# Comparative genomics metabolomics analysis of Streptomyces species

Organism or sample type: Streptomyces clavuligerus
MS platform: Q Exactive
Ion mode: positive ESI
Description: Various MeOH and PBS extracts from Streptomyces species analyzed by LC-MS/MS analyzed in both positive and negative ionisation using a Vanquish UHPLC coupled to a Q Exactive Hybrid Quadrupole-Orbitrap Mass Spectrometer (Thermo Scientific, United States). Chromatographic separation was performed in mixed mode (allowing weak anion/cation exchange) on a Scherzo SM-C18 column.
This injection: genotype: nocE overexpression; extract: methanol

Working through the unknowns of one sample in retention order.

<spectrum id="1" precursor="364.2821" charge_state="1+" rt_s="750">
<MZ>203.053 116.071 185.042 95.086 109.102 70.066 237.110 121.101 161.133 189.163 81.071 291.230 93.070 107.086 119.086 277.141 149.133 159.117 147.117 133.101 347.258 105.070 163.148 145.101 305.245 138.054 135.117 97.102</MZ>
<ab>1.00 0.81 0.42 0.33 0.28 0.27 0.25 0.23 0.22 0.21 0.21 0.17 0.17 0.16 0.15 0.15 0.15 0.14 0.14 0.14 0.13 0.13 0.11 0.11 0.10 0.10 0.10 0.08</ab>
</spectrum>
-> By mass alone: 163.148 C12H19+, 161.133 C12H17+, 159.117 C12H15+, 149.133 C11H17+, 147.117 C11H15+, 145.101 C11H13+, 135.117 C10H15+, 133.101 C10H13+, 121.101 C9H13+, 119.086 C9H11+, 116.071 C5H10NO2+, 109.102 C8H13+, 107.086 C8H11+, 105.070 C8H9+, 97.102 C7H13+, 95.086 C7H11+, 93.070 C7H9+, 81.071 C6H9+, 70.066 C4H8N+. No formula scored well. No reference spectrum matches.

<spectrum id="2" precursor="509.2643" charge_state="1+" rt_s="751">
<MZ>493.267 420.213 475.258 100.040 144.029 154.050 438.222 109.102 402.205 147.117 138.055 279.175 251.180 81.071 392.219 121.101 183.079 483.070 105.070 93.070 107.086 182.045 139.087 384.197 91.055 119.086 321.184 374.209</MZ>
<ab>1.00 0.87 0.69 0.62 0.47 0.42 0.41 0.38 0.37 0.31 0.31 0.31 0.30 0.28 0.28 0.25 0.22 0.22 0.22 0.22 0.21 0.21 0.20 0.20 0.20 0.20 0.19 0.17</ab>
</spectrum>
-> Ion formula C29H37N2O6+; adduct and structure open. (p = 0.99).
Peaks: 81.071 C6H9+; 91.055 C7H7+; 93.070 C7H9+; 100.040 C4H6NO2+; 105.070 C8H9+; 107.086 C8H11+; 109.102 C8H13+; 119.086 C9H11+; 121.101 C9H13+; 138.055 C7H8NO2+; 139.087 C7H11N2O+; 144.029 C5H6NO4+; 147.117 C11H15+; 154.050 C7H8NO3+; 182.045 C8H8NO4+; 251.180 C19H23+; 279.175 C20H23O+; 374.209 C22H30O5+•; 384.197 C26H26NO2+; 402.205 C23H30O6+•

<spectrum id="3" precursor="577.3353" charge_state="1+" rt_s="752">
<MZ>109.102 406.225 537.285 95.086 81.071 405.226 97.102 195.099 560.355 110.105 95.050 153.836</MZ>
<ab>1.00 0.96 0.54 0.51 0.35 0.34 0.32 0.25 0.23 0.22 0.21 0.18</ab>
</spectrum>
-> Tentative composition C30H50NaO9+. (p = 0.51).
Peaks: 81.071 C6H9+; 95.050 C6H7O+; 95.086 C7H11+; 97.102 C7H13+; 109.102 C8H13+; 195.099 C9H16NaO3+; 405.226 C21H34NaO6+

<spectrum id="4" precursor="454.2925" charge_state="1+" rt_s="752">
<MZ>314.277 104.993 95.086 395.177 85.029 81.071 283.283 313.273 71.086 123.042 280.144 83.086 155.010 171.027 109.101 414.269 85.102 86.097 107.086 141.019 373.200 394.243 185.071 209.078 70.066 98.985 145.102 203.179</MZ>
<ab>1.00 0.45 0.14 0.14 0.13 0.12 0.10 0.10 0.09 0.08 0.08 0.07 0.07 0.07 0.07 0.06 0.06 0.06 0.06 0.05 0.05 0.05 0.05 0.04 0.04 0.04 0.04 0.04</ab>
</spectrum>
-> Tentative composition C21H45NO7P+.

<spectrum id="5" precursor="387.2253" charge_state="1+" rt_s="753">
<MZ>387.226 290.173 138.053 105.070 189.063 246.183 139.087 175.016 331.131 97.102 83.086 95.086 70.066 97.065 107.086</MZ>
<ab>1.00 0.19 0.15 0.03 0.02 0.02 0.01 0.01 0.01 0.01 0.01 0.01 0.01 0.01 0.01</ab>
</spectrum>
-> Tentative composition C20H32N2NaO4+. (p = 0.51).
Peaks: 70.066 C4H8N+; 83.086 C6H11+; 95.086 C7H11+; 97.102 C7H13+; 105.070 C8H9+; 138.053 C5H9NNaO2+; 139.087 C7H11N2O+; 189.063 C8H10N2NaO2+; 246.183 C14H25NNaO+; 290.173 C15H25NNaO3+ (C5H7NO lost); 387.226 precursor

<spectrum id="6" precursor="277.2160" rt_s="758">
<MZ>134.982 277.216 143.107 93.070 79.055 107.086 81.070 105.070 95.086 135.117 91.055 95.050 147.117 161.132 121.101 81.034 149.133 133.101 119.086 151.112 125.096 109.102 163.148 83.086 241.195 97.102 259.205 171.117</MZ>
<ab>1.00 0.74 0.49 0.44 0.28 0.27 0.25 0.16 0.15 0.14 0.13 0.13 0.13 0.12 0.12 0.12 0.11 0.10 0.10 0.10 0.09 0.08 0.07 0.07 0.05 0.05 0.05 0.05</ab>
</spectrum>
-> Ion formula C18H29O2+; adduct and structure open. (p = 1.00).
Peaks: 79.055 C6H7+; 81.034 C5H5O+; 81.070 C6H9+; 83.086 C6H11+; 91.055 C7H7+; 93.070 C7H9+; 95.050 C6H7O+; 95.086 C7H11+; 97.102 C7H13+; 105.070 C8H9+; 107.086 C8H11+; 109.102 C8H13+; 119.086 C9H11+; 121.101 C9H13+; 125.096 C8H13O+; 133.101 C10H13+; 135.117 C10H15+; 143.107 C8H15O2+; 147.117 C11H15+; 149.133 C11H17+; 151.112 C10H15O+; 161.132 C12H17+; 163.148 C12H19+; 241.195 C18H25+ (2 H2O lost); 259.205 C18H27O+ (H2O lost); 277.216 precursor

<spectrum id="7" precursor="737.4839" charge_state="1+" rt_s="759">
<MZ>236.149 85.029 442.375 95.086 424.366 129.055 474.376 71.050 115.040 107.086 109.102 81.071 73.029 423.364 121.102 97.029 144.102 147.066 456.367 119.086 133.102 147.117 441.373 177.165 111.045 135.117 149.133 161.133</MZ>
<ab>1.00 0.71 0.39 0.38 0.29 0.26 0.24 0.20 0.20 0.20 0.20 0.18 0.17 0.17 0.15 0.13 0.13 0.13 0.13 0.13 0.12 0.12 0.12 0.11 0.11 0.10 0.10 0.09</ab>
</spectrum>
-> Ion C41H69O11+, likely [M+H]+ of C41H68O11; structure open. (p = 0.98).
Peaks: 71.050 C4H7O+; 73.029 C3H5O2+; 81.071 C6H9+; 85.029 C4H5O2+; 95.086 C7H11+; 97.029 C5H5O2+; 107.086 C8H11+; 109.102 C8H13+; 111.045 C6H7O2+; 115.040 C5H7O3+; 119.086 C9H11+; 121.102 C9H13+; 129.055 C6H9O3+; 133.102 C10H13+; 135.117 C10H15+; 147.066 C6H11O4+; 147.117 C11H15+; 149.133 C11H17+; 161.133 C12H17+; 177.165 C13H21+; 423.364 C30H47O+; 441.373 C30H49O2+
Chance of each structure for C41H68O11 [M+H]+: 0.09 CC1OC(OC2C(OC3CCC4(C)C(CCC5(C)C4CC=C4C6CC(C)(C)CC(O)C6(C)CCC45C)C3(C)CO)OCC(O)C2O)C(O)C(O)C1O (in silico); 0.04 C=C(C)C=CCC(C)(O)C1CCC2(C)C1C(OC1OC(C)C(O)C(O)C1O)CC1C3(C)CCC(OC4OC(CO)C(O)C4O)C(C)(C)C3CCC12C; 0.87 none of these

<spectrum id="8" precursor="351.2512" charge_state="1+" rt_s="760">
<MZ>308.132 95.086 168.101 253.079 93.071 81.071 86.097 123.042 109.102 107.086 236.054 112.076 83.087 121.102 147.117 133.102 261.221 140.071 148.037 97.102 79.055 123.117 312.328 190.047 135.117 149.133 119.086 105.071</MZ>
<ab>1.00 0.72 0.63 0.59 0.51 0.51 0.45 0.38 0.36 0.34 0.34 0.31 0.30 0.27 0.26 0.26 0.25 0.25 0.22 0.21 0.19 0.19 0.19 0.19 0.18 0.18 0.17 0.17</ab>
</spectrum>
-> By mass alone: 149.133 C11H17+, 147.117 C11H15+, 140.071 C7H10NO2+, 135.117 C10H15+, 133.102 C10H13+, 123.117 C9H15+, 119.086 C9H11+, 112.076 C6H10NO+, 107.086 C8H11+, 95.086 C7H11+. No formula scored well. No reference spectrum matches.
